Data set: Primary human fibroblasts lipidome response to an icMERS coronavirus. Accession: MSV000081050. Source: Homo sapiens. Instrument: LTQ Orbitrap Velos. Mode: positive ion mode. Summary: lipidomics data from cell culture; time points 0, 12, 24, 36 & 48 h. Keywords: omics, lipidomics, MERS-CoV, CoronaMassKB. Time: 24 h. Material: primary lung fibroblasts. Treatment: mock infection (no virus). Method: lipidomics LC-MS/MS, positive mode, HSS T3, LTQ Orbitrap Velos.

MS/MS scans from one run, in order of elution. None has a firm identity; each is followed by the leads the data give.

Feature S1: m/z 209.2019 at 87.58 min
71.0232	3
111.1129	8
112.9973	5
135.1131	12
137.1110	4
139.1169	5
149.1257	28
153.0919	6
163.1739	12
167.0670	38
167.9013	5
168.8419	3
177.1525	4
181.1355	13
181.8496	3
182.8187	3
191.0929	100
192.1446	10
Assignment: Tentative composition C13H25N2+. A better scan would help confirm this. Much of the strong signal is not assigned to this ion.

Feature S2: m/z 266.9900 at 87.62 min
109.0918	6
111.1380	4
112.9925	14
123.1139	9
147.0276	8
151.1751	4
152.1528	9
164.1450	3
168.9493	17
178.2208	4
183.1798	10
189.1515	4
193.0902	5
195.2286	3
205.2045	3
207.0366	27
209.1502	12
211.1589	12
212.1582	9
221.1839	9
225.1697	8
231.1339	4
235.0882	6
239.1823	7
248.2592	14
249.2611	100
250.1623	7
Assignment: Likely inorganic or metal-containing ion. A better scan would help confirm this.

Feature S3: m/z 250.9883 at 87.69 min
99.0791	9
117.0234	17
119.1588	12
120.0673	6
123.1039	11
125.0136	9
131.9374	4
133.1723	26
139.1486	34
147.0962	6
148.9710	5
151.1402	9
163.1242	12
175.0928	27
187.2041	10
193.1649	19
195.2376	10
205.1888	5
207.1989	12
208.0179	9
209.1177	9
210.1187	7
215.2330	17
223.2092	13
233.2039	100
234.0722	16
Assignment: Likely inorganic or metal-containing ion. A better scan would help confirm this.

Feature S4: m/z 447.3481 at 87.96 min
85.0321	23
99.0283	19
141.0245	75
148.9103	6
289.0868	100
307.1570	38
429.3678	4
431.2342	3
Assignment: Tentative composition C28H47O4+. A better scan would help confirm this. Much of the strong signal is not assigned to this ion.

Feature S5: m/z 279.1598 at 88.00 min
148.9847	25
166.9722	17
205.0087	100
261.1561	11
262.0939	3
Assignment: Composition C16H23O4+; not identified further. A better scan would help confirm this. Much of the strong signal is not assigned to this ion.

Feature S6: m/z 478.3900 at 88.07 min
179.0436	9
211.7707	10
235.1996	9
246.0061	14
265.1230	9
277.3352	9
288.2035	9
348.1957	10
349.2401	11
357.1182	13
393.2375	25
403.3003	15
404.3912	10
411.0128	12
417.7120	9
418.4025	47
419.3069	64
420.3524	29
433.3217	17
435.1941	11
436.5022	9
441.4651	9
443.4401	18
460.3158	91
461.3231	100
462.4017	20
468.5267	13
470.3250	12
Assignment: Tentative composition C29H52NO4+. A better scan would help confirm this. Much of the strong signal is not assigned to this ion.

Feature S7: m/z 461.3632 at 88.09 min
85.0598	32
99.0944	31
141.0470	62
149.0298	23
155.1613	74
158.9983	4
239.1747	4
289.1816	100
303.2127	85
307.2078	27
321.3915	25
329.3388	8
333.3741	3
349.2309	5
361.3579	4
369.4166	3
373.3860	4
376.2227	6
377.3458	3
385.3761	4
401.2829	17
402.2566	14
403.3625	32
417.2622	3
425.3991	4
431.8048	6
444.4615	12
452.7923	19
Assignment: Composition C29H49O4+; not identified further. A better scan would help confirm this. Much of the strong signal is not assigned to this ion.

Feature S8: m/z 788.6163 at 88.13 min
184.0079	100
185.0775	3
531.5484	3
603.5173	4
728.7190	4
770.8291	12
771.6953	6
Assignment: Tentative composition C44H87NO8P+. Likely class: Glycerophospholipids.

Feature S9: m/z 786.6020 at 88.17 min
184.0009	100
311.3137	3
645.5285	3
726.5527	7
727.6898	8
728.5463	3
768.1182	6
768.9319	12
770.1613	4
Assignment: Tentative composition C44H85NO8P+. Likely class: Glycerophospholipids.
Peak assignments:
m/z 184.0009 C3H7NO6P+

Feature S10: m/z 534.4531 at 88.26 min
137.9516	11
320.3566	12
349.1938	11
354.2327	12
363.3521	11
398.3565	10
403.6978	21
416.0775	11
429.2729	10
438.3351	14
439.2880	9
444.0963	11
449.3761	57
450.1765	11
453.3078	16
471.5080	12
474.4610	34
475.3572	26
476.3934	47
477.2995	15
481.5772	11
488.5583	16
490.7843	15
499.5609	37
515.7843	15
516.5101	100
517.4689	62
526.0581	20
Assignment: Tentative composition C33H60NO4+.

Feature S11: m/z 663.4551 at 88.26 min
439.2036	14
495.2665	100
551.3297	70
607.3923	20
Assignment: [M+H]+ of C42H63O4P, probably Tris(2,4-di-tert-butylphenyl)phosphate, CC(C)(C)c1ccc(OP(=O)(Oc2ccc(C(C)(C)C)cc2C(C)(C)C)Oc2ccc(C(C)(C)C)cc2C(C)(C)C)c(C(C)(C)C)c1.
Possible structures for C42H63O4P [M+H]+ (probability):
Tris(2,4-di-tert-butylphenyl)phosphate, CC(C)(C)c1ccc(OP(=O)(Oc2ccc(C(C)(C)C)cc2C(C)(C)C)Oc2ccc(C(C)(C)C)cc2C(C)(C)C)c(C(C)(C)C)c1: 80%
tris(3,5-ditert-butylphenyl) phosphate, CC(C)(C)c1cc(OP(=O)(Oc2cc(C(C)(C)C)cc(C(C)(C)C)c2)Oc2cc(C(C)(C)C)cc(C(C)(C)C)c2)cc(C(C)(C)C)c1: 4%
not listed: 16%
Peak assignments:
m/z 439.2036 C26H32O4P+
m/z 495.2665 C30H40O4P+
m/z 551.3297 C34H48O4P+
m/z 607.3923 C38H56O4P+ loss of C4H8

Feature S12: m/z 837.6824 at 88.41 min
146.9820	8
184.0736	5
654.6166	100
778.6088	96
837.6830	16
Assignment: Likely the lipid SM 42:1;O2 (C47H95N2O6P, [M+Na]+).
Peak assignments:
m/z 146.9820 C2H5NaO4P+
m/z 778.6088 C44H86NNaO6P+ loss of C3H9N
m/z 837.6830 C47H95N2NaO6P+ (precursor)

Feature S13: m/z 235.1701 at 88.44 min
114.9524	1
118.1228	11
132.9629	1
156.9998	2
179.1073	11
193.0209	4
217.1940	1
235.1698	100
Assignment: Precursor loses C4H8 to 179.1073.

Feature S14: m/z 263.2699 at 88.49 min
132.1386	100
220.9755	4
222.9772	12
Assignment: Tentative composition C14H35N2O2+.
Peak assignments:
m/z 132.1386 C7H18NO+

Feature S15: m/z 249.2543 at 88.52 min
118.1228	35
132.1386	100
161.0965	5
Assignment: Fragments with one fitting formula: 132.1386 C7H18NO+, 118.1228 C6H16NO+.
